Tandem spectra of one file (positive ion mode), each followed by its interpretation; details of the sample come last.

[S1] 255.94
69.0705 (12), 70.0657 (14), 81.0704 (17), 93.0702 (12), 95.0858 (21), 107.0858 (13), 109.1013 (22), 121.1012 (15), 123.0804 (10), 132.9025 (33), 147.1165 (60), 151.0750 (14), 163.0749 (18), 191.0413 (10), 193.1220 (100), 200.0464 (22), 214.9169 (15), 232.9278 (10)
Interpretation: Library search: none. Formula: undetermined. Retention 35.1 min.

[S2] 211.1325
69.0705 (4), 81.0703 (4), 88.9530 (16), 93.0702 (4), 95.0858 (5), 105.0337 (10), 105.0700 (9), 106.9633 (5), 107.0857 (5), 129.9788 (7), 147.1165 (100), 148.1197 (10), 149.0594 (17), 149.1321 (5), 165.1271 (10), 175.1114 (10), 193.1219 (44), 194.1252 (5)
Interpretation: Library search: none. Formula: undetermined. Small ions: 165.1271 C11H17O+, 147.1165 C11H15+, 107.0857 C8H11+, 105.0700 C8H9+, 95.0858 C7H11+. Retention 35.3 min.

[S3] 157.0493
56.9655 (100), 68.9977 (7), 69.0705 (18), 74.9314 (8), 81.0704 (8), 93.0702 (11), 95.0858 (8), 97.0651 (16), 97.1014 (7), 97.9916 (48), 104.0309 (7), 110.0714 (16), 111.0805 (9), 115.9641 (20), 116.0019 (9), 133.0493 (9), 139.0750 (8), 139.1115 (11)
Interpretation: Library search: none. Formula: undetermined. Small ions: 97.0651 C6H9O+. Retention 35.5 min.

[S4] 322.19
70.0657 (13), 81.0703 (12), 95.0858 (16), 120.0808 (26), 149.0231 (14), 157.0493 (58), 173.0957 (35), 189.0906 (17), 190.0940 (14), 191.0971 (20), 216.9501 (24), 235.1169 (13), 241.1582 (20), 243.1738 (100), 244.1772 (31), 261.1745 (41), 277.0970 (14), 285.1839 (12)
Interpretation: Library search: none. Formula: undetermined. Small ions: 120.0808 C8H10N+, 95.0858 C7H11+. Often a marker: 120.0808 (phenylalanine immonium); isomers are possible. Retention 35.6 min.

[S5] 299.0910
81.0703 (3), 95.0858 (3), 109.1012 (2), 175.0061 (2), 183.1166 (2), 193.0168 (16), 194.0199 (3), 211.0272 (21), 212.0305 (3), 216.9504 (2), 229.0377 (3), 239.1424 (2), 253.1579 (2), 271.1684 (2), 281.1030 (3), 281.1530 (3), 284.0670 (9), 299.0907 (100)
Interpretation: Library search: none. Formula: undetermined. Small ions: 109.1012 C8H13+, 95.0858 C7H11+. Retention 35.8 min.

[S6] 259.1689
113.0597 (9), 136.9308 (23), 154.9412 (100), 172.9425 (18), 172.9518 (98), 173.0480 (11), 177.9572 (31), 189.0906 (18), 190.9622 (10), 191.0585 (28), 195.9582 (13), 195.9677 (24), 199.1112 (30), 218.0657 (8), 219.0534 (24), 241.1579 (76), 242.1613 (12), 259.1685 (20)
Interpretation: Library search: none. Formula: undetermined. Small ions: 113.0597 C6H9O2+. Retention 35.9 min.

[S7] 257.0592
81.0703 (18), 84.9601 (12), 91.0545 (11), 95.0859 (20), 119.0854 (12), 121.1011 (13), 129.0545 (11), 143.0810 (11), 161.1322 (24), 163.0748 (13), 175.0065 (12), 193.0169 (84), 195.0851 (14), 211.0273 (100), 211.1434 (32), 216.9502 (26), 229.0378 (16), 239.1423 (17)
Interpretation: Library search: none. Formula: undetermined. Small ions: 143.0810 C6H11N2O2+, 129.0545 C6H9O3+, 119.0854 C9H11+, 95.0859 C7H11+, 91.0545 C7H7+. Retention 36.2 min.

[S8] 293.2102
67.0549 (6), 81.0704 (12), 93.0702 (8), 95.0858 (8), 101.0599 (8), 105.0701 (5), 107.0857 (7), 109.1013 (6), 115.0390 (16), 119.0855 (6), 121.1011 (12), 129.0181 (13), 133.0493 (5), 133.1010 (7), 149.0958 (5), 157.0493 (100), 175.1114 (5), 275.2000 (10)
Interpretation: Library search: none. Formula: undetermined. Small ions: 149.0958 C10H13O+, 133.1010 C10H13+, 119.0855 C9H11+, 115.0390 C5H7O3+, 109.1013 C8H13+, 107.0857 C8H11+, 101.0599 C5H9O2+, 95.0858 C7H11+, 93.0702 C7H9+. Retention 36.5 min.

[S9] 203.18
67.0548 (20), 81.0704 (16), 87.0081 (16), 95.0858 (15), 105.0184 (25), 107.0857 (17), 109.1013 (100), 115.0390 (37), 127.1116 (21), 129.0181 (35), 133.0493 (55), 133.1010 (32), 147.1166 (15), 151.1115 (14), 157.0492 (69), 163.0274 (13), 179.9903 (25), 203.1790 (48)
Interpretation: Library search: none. Formula: undetermined. Small ions: 147.1166 C11H15+, 133.1010 C10H13+, 109.1013 C8H13+, 107.0857 C8H11+, 95.0858 C7H11+. Retention 36.7 min.

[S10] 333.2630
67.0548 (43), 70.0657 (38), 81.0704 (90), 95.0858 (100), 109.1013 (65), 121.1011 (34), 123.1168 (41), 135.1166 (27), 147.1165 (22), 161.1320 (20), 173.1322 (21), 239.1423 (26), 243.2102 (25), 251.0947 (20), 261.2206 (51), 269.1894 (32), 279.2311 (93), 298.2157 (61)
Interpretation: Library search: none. Formula: undetermined. Small ions: 123.1168 C9H15+, 109.1013 C8H13+, 95.0858 C7H11+. Retention 36.9 min.

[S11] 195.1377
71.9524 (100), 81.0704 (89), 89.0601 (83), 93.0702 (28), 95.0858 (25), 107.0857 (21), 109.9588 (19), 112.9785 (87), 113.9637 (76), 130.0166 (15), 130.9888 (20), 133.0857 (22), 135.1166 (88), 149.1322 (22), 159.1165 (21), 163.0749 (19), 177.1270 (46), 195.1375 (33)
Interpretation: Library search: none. Formula: undetermined. Small ions: 149.1322 C11H17+, 135.1166 C10H15+, 107.0857 C8H11+, 95.0858 C7H11+, 93.0702 C7H9+, 89.0601 C4H9O2+. Often a marker: 89.0601 (polyethylene glycol unit); isomers are possible. Retention 36.9 min.

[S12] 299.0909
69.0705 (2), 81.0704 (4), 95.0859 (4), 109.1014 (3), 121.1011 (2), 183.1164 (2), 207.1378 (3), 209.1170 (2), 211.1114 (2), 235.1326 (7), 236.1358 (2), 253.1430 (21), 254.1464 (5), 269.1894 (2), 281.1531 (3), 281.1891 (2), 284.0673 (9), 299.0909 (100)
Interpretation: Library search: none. Formula: undetermined. Small ions: 109.1014 C8H13+, 95.0859 C7H11+. Retention 37.0 min.

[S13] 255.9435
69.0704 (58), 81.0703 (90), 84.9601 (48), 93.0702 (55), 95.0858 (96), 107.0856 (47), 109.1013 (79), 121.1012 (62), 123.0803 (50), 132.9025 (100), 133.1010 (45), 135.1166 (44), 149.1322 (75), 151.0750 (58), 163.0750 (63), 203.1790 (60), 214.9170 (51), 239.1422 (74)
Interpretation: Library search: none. Formula: undetermined. Retention 37.0 min.

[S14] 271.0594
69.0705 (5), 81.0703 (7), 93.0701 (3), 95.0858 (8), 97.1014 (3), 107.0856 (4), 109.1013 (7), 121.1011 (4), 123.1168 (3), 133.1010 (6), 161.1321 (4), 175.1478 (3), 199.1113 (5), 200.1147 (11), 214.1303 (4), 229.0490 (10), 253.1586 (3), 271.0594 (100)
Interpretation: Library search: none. Formula: undetermined. Small ions: 93.0701 C7H9+. Retention 37.1 min.

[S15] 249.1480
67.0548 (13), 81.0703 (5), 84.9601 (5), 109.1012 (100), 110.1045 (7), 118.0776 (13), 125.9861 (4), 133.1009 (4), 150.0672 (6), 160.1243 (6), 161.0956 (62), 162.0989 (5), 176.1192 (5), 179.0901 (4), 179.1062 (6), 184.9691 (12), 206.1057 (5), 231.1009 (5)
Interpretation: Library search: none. Formula: undetermined. Small ions: 161.0956 C11H13O+, 109.1012 C8H13+. Retention 37.1 min.

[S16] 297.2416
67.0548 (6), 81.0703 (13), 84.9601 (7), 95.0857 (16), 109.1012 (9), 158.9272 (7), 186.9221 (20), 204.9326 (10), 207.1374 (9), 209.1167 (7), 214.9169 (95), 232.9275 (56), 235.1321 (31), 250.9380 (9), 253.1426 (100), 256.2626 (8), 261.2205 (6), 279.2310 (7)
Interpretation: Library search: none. Formula: undetermined. Small ions: 109.1012 C8H13+, 95.0857 C7H11+. Retention 37.2 min.

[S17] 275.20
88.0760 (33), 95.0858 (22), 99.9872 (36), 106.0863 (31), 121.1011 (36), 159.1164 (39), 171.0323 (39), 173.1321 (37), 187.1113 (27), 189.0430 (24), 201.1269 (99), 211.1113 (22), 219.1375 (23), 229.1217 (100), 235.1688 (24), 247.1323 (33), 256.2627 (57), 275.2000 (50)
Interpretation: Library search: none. Formula: undetermined. Small ions: 173.1321 C13H17+, 159.1164 C12H15+, 95.0858 C7H11+. Retention 37.2 min.

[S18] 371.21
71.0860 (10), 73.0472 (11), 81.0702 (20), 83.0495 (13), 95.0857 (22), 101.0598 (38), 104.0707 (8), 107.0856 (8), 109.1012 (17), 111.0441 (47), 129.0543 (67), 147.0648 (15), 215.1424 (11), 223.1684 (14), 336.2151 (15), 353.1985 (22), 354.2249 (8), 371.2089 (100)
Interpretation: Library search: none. Formula: undetermined. Small ions: 147.0648 C6H11O4+, 129.0543 C6H9O3+, 111.0441 C6H7O2+, 109.1012 C8H13+, 107.0856 C8H11+, 104.0707 C4H10NO2+, 101.0598 C5H9O2+, 95.0857 C7H11+, 83.0495 C5H7O+, 81.0702 C6H9+. Retention 37.2 min.

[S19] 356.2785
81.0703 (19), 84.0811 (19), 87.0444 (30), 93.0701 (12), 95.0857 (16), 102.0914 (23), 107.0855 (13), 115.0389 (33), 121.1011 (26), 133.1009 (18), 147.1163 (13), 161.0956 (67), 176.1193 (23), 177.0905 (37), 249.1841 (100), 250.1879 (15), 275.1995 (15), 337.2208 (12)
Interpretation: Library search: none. Formula: undetermined. Small ions: 147.1163 C11H15+, 133.1009 C10H13+, 115.0389 C5H7O3+, 107.0855 C8H11+, 102.0914 C5H12NO+, 95.0857 C7H11+, 93.0701 C7H9+, 87.0444 C4H7O2+, 84.0811 C5H10N+. Often a marker: 84.0811 (lysine or pipecolate immonium); isomers are possible. Retention 37.3 min.

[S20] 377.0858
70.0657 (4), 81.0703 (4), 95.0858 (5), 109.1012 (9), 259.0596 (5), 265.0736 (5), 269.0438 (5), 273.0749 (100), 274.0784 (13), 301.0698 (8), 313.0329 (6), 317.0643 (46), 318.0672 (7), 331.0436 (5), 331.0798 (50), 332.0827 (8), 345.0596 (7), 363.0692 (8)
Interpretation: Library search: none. Formula: undetermined. Small ions: 109.1012 C8H13+, 95.0858 C7H11+. Retention 37.3 min.

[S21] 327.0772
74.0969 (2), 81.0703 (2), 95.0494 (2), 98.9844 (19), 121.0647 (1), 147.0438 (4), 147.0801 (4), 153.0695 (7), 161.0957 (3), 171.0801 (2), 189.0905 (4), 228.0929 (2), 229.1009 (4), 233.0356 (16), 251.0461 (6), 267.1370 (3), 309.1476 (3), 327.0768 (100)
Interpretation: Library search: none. Formula: undetermined. Small ions: 121.0647 C8H9O+, 95.0494 C6H7O+. Retention 37.3 min.

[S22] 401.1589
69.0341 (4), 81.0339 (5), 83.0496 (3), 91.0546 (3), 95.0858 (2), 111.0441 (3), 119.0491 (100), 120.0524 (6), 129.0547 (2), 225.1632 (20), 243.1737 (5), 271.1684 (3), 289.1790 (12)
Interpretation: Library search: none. Formula: undetermined. Retention 37.4 min.

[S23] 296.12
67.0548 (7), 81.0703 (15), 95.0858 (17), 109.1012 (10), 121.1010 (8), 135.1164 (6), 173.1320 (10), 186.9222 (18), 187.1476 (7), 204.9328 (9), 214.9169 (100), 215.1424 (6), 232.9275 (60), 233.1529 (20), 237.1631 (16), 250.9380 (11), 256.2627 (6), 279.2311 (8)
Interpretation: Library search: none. Formula: undetermined. Small ions: 95.0858 C7H11+. Retention 37.4 min.

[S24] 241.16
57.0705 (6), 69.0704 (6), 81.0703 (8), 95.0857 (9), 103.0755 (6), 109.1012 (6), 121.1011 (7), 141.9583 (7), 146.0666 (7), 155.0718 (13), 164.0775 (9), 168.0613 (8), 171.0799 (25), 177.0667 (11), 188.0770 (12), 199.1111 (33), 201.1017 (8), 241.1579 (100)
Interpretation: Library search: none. Formula: undetermined. Small ions: 171.0799 C12H11O+, 109.1012 C8H13+, 95.0857 C7H11+. Retention 37.4 min.

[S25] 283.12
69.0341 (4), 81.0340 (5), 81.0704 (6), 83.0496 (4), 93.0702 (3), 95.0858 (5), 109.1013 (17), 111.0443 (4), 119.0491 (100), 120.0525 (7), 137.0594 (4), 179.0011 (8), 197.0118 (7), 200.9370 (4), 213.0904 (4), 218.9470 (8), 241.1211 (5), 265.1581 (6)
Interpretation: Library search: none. Formula: undetermined. Small ions: 109.1013 C8H13+. Retention 37.5 min.

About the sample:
Sample origin: Aspergillus wentii
MS platform: Q Exactive
Study design: Fungal artificial chromosome mass spectrometry (FAC-MS) study in which Aspergillus species extracts are used to detect metabolites from heterologously expressed biosynthetic gene clusters. Runs cover A. aculeatus, A. terreus and A. wentii, four each.
Title: FAC-MS A terreus
